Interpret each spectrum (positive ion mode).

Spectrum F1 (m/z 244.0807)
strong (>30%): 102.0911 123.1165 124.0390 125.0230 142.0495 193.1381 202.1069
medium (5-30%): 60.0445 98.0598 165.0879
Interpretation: Best ion formula, uncertain: C10H14NO6+. RT = 1.1 min.
Fragment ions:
- m/z 60.0445 C2H6NO+
- m/z 98.0598 C5H8NO+
- m/z 124.0390 C6H6NO2+
- m/z 125.0230 C6H5O3+
- m/z 142.0495 C6H8NO3+

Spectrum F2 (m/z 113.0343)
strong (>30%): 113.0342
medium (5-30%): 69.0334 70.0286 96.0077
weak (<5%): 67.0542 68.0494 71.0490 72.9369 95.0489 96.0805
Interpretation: [M+H]+ of C4H4N2O2; best candidate, uncertain: Uracil, O=c1cc[nH]c(=O)[nH]1. This scan alone may not settle the call. RT = 1.2 min.
Structure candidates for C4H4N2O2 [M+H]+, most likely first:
- Uracil, O=c1cc[nH]c(=O)[nH]1 (64%)
- other (36%)
Fragment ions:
- m/z 70.0286 C3H4NO+
- m/z 96.0077 C4H2NO2+
- m/z 113.0342 precursor

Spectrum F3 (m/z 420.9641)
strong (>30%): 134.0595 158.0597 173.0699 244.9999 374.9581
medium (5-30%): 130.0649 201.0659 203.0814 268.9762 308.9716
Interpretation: Precursor loses CH2O2 to 374.9581. Low-mass fragments fit 130.0649 C9H8N+. Possible markers: 130.0649 (indole methylene). Ranked ion formulas (unconfirmed): C14H11Cl2N2O7S+, score 0.30. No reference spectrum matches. RT = 1.1 min

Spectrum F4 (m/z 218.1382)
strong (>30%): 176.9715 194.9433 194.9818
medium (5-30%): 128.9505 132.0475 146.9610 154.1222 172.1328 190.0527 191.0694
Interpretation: Best ion formula, uncertain: C10H20NO4+. Some main peaks are unassigned, so the spectrum may be mixed. RT = 1.0 min

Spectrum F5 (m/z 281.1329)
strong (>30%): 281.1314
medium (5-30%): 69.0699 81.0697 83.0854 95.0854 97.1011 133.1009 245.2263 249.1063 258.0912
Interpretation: Best ion formula, uncertain: C9H18N6NaO3+. Another ion of the same compound would help confirm this. RT = 1.2 min.
Fragment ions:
- m/z 69.0699 C5H9+
- m/z 249.1063 C8H14N6NaO2+
- m/z 281.1314 precursor

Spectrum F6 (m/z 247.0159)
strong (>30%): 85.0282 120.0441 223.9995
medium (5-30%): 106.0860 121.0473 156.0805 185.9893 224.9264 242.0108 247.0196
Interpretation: No confident formula. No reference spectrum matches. RT = 1.4 min

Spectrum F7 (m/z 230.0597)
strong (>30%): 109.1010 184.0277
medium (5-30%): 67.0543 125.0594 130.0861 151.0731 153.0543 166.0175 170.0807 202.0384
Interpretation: Low-mass fragments fit 170.0807 C8H12NO3+, 153.0543 C8H9O3+, 130.0861 C6H12NO2+, 125.0594 C7H9O2+, 67.0543 C5H7+. No confident formula. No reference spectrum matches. RT = 1.4 min

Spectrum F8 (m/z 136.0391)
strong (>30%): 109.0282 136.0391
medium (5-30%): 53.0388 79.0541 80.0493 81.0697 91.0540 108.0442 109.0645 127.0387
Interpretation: Ion formula C7H6NO2+; adduct and structure open. RT = 1.1 min

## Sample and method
Organism or sample type: Alternaria
Mass spectrometer: Q Exactive
Preparation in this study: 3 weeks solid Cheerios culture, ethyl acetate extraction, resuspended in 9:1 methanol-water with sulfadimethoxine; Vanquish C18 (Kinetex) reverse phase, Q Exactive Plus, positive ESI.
Time: 3 weeks
Material: fungal culture extract
Method: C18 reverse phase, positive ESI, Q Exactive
Extract: ethyl acetate
Title: Chemical and Genetic Fungal Diversity
